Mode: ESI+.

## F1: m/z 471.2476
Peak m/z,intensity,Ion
337.2733,1000,
134.9829,754,CH5NaO4P+
471.2467,626,C22H41NaO7P+ (precursor)
338.2781,237,
209.0209,129,
359.2534,112,
133.1034,111,C10H13+
147.1183,102,C11H15+
377.2692,84,C21H38NaO4+ (CH3O3P lost)
109.1021,78,C8H13+
339.2781,67,
95.0869,64,C7H11+
137.1333,64,C10H17+
263.2352,50,C16H32NaO+
121.1017,44,C9H13+
107.0863,41,C8H11+
Annotation: [M+Na]+ of C22H41O7P; a weak lead is CCCCCC=CCC=CCCCCCCCC(=O)OCC(O)COP(=O)(O)OC or something close to it. Class: Glycerophospholipids. RT = 6.1 min.
Structure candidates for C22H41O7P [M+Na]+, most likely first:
- CCCCCC=CCC=CCCCCCCCC(=O)OCC(O)COP(=O)(O)OC: 0.56
- CCCCCC=CCC=CCCCCCCCC(=O)OC(CO)COP(=O)(O)OC (in silico): 0.06
- none of these: 0.38

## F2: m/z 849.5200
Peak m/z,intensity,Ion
313.2733,1000,C19H37O3+
169.0269,901,C4H10O5P+
314.2781,189,
113.0004,181,CH6O4P+
187.0398,156,C11H7O3+
407.2549,127,
573.4794,55,
239.2359,50,C16H31O+
95.0862,46,C7H11+
315.2782,46,
123.1175,43,C9H15+
807.9888,41,
Annotation: Best ion formula, uncertain: C40H83O14P2+. RT = 6.5 min.
Structure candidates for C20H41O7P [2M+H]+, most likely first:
- CCCCCCCCCCCCCCCC(=O)OCC(O)COP(=O)(O)OC: 0.30
- none of these: 0.70

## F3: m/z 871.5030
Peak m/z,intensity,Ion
447.2475,1000,
448.2512,251,
313.2737,142,C19H37O3+
134.9818,107,CH5NaO4P+
415.2245,52,
449.2513,49,
209.0175,49,
353.2661,46,C19H38NaO4+
447.3229,43,
429.2402,42,
314.2802,33,
Annotation: Best ion formula, uncertain: C40H82NaO14P2+. RT = 6.5 min

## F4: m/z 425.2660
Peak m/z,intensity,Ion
313.2741,1000,C19H37O3+ (CH5O4P lost)
169.0269,905,C4H10O5P+
113.0013,369,CH6O4P+
314.2771,253,
187.0369,97,C4H12O6P+
257.2468,65,C16H33O2+ (C4H9O5P lost)
239.2366,58,C16H31O+ (C4H11O6P lost)
109.1030,40,C8H13+
170.0300,35,
221.2241,28,
315.2805,21,
Annotation: [M+H]+ of C20H41O7P; a weak lead is CCCCCCCCCCCCCCCC(=O)OCC(O)COP(=O)(O)OC or something close to it. Class: Glycerophospholipids. RT = 6.6 min.
Structure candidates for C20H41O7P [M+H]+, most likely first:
- CCCCCCCCCCCCCCCC(=O)OCC(O)COP(=O)(O)OC: 0.62
- CCCCCCCCCCCCCCCC(=O)OC(CO)COP(=O)(O)OC (in silico): 0.05
- none of these: 0.33

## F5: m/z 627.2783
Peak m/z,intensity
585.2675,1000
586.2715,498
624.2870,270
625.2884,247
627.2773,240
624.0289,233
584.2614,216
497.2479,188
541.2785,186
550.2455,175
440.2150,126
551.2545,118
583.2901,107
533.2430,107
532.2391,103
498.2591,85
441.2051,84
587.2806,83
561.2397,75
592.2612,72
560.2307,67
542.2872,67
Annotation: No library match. No confident formula. Mass differences fit C2H2O to 585.2675, CO2 to 583.2901, C3H2O3 to 541.2785. RT = 7.7 min

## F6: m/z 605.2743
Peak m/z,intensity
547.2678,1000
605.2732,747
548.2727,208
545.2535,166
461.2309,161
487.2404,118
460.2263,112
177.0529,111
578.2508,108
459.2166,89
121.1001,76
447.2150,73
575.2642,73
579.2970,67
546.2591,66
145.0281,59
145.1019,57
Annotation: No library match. No confident formula. Mass differences fit C2H4O2 to 545.2535. Low-mass fragments fit 145.1019 C11H13+. RT = 8.2 min

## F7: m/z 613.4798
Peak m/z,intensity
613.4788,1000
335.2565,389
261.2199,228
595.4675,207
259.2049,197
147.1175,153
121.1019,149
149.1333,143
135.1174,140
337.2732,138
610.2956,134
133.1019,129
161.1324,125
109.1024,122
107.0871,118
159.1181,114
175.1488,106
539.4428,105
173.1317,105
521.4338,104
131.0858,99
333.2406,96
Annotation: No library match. Tentative formulas, best first: C34H65N2O7+ 0.47; C37H66NaO5+ 0.09. Low-mass fragments fit 159.1181 C12H15+, 149.1333 C11H17+, 147.1175 C11H15+, 133.1019 C10H13+, 121.1019 C9H13+, 109.1024 C8H13+, 107.0871 C8H11+. RT = 8.3 min

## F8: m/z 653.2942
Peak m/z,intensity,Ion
579.2583,1000,C34H35N4O5+ (C3H6O2 lost)
653.2957,405,C37H41N4O7+ (precursor)
580.2598,296,
594.2791,256,
535.2679,232,
480.2483,199,
465.2267,198,
503.2416,188,C31H35O6+ (C6H6N4O lost)
621.2685,139,C36H37N4O6+ (CH4O lost)
581.2621,121,
466.2280,118,
595.2817,101,
622.2686,81,
479.2398,77,
536.2715,72,
551.2592,65,C34H35N2O5+ (C3H6N2O2 lost)
481.2515,62,
561.2469,58,C34H33N4O4+ (C3H8O3 lost)
593.2747,56,C35H37N4O5+ (C2H4O2 lost)
504.2488,49,
566.2891,43,
537.2728,40,
Annotation: Likely formula C37H40N4O7 ([M+H]+, ion C37H41N4O7+). RT = 8.4 min.
Structure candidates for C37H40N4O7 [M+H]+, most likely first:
- C=Cc1c2[nH]c(c1C)C=C1N=C(C(=C(O)C(=O)OC)C3=NC(=CC4=NC(=C2)C(C)=C4CC)C(C)=C3C(=O)OC)C(CCC(=O)OC)C1C: 0.13
- none of these: 0.87

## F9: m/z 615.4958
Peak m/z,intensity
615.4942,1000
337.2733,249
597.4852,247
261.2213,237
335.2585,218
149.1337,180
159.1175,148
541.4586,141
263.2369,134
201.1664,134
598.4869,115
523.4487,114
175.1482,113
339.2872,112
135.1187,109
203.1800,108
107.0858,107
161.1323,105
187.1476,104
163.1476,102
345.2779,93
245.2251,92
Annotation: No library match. Tentative formulas, best first: C34H67N2O7+ 0.62; C37H68NaO5+ 0.37. Top candidate: [M+H]+ of C34H66N2O7. Assuming C34H67N2O7+: peaks explained: 597.4852 C34H65N2O6+, 541.4586 C31H61N2O5+, 523.4487 C31H59N2O4+, 345.2779 C18H37N2O4+, 263.2369 C18H31O+, 261.2213 C18H29O+, 245.2251 C13H29N2O2+, 203.1800 C15H23+, 201.1664 C15H21+, 187.1476 C14H19+, 175.1482 C13H19+, 163.1476 C12H19+, 161.1323 C12H17+, 159.1175 C12H15+, 149.1337 C11H17+, 135.1187 C10H15+, 107.0858 C8H11+. Mass differences fit H2O to 597.4852. RT = 8.6 min

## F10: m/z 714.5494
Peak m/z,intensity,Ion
262.2538,1000,C18H32N+
263.2563,243,
280.2627,147,C18H34NO+
250.2531,135,C17H32N+
516.4751,91,
534.4835,63,
245.2265,50,C18H29+
518.4922,42,C34H64NO2+ (C6H12O7 lost)
272.2580,40,C16H34NO2+
264.2596,36,
535.4883,33,
233.2269,32,
517.4777,32,
504.4763,24,
281.2652,22,
Annotation: A weak lead: HexCer 34:2;O3, C40H75NO9, [M+H]+. RT = 8.7 min

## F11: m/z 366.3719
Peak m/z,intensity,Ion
284.2945,1000,C18H38NO+ (C6H10 lost)
366.3713,553,C24H48NO+ (precursor)
285.2972,166,
200.1642,28,
298.3060,21,
Annotation: Likely N-cyclohexyloctadecanamide, CCCCCCCCCCCCCCCCCC(=O)NC1CCCCC1 or a close isomer (C24H47NO, [M+H]+). Class: Fatty Acyls. RT = 9.0 min.
Structure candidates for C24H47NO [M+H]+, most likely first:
- N-cyclohexyloctadecanamide, CCCCCCCCCCCCCCCCCC(=O)NC1CCCCC1: 0.77
- none of these: 0.23

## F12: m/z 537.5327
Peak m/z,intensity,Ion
282.2792,1000,C18H36NO+
299.3054,236,C18H39N2O+
281.2952,197,C18H37N2+
283.2808,175,
537.5326,95,C34H69N2O2+ (precursor)
300.3088,93,
284.2821,88,
123.1175,59,C9H15+
Annotation: [M+H]+ of C34H68N2O2; a weak lead is N-[2-(hexadecanoylamino)ethyl]hexadecanamide, CCCCCCCCCCCCCCCC(=O)NCCNC(=O)CCCCCCCCCCCCCCC or something close to it. Class: Fatty Acyls. RT = 9.0 min.
Structure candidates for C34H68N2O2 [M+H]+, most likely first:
- N-[2-(hexadecanoylamino)ethyl]hexadecanamide, CCCCCCCCCCCCCCCC(=O)NCCNC(=O)CCCCCCCCCCCCCCC: 0.68
- none of these: 0.32

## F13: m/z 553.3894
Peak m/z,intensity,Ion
313.1817,1000,
553.3889,373,C30H58NaO5S+ (precursor)
314.1842,173,
263.1977,64,C15H28NaO2+
315.1777,56,
312.1720,21,
Annotation: Likely formula C30H58O5S ([M+Na]+, ion C30H58NaO5S+). RT = 9.3 min.
Structure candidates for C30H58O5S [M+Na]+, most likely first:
- Didodecyl 3,3'-sulphinylbispropionate, CCCCCCCCCCCCOC(=O)CC[S+]([O-])CCC(=O)OCCCCCCCCCCCC: 0.37
- none of these: 0.63

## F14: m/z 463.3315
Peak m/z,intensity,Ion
251.0822,1000,C15H11N2O2+
351.2063,857,C22H27N2O2+ (C8H16 lost)
463.3321,704,C30H43N2O2+ (precursor)
350.1990,600,
239.0813,268,C14H11N2O2+
252.0874,242,
352.2086,159,
253.0895,43,
235.0858,41,C15H11N2O+
363.2094,40,C23H27N2O2+ (C7H16 lost)
240.0832,35,
294.1429,35,
445.3128,35,
Annotation: [M+H]+ of C30H42N2O2; a weak lead is 1,4-bis(octylamino)anthracene-9,10-dione, CCCCCCCCNc1ccc(NCCCCCCCC)c2c1C(=O)c1ccccc1C2=O or something close to it. Class: Anthracenes. RT = 9.6 min.
Structure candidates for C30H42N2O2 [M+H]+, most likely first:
- 1,4-bis(octylamino)anthracene-9,10-dione, CCCCCCCCNc1ccc(NCCCCCCCC)c2c1C(=O)c1ccccc1C2=O: 0.26
- 1,4-bis(2-ethylhexylamino)anthracene-9,10-dione, CCCCC(CC)CNc1ccc(NCC(CC)CCCC)c2c1C(=O)c1ccccc1C2=O: 0.26
- none of these: 0.48

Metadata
Source: Solanum lycopersicum
Instrument: maXis
Material: petiole
Method: maXis QTOF, C18, positive mode
Project: 3D Nightshade MaXis
